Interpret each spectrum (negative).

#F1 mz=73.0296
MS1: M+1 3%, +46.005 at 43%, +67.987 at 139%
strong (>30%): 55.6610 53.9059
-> The ion is C3H5O2-. May be an in-source fragment. Much of the strong signal is not assigned to this ion. Retention 8.5 min. Collision energy 40.

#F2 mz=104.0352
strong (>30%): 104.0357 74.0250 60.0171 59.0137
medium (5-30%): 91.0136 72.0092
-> Ion C3H6NO3-, likely [M-H]- of C3H7NO3; structure open. Estimated probability 0.99. The spectrum may be mixed. Retention 8.5 min. Collision energy 40.
Candidates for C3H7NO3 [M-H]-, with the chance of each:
SERINE, NC(CO)C(=O)O (28%)
2,3-dihydroxypropanamide, NC(=O)C(O)CO (17%)
2-nitrosopropane-1,3-diol, O=NC(CO)CO (4%)
2-amino-2,3-dihydroxypropanal, NC(O)(C=O)CO (3%)
N-hydroxy-N-(hydroxymethyl)acetamide, CC(=O)N(O)CO (3%)
something else (45%)
Peak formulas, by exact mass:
m/z 104.0357 C3H6NO3- (precursor)
m/z 74.0250 C2H4NO2-
m/z 72.0092 C2H2NO2-
m/z 59.0137 C2H3O2-

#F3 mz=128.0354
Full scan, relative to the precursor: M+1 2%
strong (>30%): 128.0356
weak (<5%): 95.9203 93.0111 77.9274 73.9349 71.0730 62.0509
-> Best ion formula, uncertain: C5H6NO3-. This ion alone may not settle the call. Retention 8.8 min. Collision energy 40.

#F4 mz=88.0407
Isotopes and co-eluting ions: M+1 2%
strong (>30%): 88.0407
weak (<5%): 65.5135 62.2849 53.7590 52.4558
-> Best ion formula, uncertain: C3H6NO2-. A better scan would help confirm this. Retention 8.9 min. Collision energy 40.

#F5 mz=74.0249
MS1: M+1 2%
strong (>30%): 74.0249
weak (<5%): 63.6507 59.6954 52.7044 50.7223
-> Best ion formula, uncertain: C2H4NO2-. May be an in-source fragment. Retention 8.9 min. Collision energy 40.

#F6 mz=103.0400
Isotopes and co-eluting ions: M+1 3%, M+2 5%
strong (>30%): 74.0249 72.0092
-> Ion C4H7O3-, likely [M-H]- of C4H8O3; structure open. Much of the strong signal is not assigned to this ion. Retention 8.9 min. Collision energy 40.

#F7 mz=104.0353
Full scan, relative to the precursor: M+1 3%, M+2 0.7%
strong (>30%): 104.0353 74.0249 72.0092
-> [M-H]- of C3H7NO3; best candidate, uncertain: SERINE, NC(CO)C(=O)O. Estimated probability 0.64. Retention 9.1 min. Collision energy 40.
Candidates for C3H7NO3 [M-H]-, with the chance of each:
SERINE, NC(CO)C(=O)O (64%)
2,3-dihydroxypropanamide, NC(=O)C(O)CO (5%)
2-amino-2,3-dihydroxypropanal, NC(O)(C=O)CO (4%)
something else (27%)
Peak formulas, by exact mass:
m/z 104.0353 C3H6NO3- (precursor)
m/z 74.0249 C2H4NO2-
m/z 72.0092 C2H2NO2-

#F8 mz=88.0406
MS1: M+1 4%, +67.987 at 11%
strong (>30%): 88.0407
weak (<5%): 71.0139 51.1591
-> The ion is C3H6NO2-. May be an in-source fragment. Estimated probability 0.91. Retention 9.4 min. Collision energy 40.
Peak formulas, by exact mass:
m/z 88.0407 C3H6NO2- (precursor)
m/z 71.0139 C3H3O2-

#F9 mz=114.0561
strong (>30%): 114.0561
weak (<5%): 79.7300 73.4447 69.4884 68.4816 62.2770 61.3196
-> The ion is C5H8NO2-. A better scan would help confirm this. Retention 9.5 min. Collision energy 40.

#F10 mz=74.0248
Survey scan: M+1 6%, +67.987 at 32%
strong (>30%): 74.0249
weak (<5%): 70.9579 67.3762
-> The ion is C2H4NO2-. May be an in-source fragment. Retention 9.5 min. Collision energy 40.

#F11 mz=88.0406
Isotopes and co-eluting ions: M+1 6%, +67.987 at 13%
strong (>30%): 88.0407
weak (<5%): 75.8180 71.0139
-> The ion is C3H6NO2-. May be an in-source fragment. Estimated probability 0.90. Retention 9.6 min. Collision energy 40.
Peak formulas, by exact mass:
m/z 88.0407 C3H6NO2- (precursor)
m/z 71.0139 C3H3O2-

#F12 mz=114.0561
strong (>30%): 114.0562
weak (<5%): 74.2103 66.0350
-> Ion C5H8NO2-, likely [M-H]- of C5H9NO2; structure open. A better scan would help confirm this. Estimated probability 0.83. Retention 9.6 min. Collision energy 40.
Peak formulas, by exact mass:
m/z 114.0562 C5H8NO2- (precursor)
m/z 66.0350 C4H4N-

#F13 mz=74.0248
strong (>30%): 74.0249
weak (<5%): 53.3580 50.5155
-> The ion is C2H4NO2-. May be an in-source fragment. Retention 9.6 min. Collision energy 40.

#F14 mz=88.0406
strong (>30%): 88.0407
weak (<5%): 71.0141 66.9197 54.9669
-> Best ion formula, uncertain: C3H6NO2-. Retention 9.8 min. Collision energy 40.

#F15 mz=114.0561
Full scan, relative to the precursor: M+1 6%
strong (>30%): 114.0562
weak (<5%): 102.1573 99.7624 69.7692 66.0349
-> The ion is C5H8NO2-. A better scan would help confirm this. Retention 9.8 min. Collision energy 40.

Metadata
Organism: Mus musculus
Acquired on: Thermo Q Exactive Orbitrap
Study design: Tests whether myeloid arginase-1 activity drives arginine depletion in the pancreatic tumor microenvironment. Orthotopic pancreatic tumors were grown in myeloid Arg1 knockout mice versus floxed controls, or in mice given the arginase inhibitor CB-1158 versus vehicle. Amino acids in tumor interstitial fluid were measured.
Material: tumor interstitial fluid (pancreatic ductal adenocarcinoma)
Genotype: control (Arg1fl/fl)
Sample: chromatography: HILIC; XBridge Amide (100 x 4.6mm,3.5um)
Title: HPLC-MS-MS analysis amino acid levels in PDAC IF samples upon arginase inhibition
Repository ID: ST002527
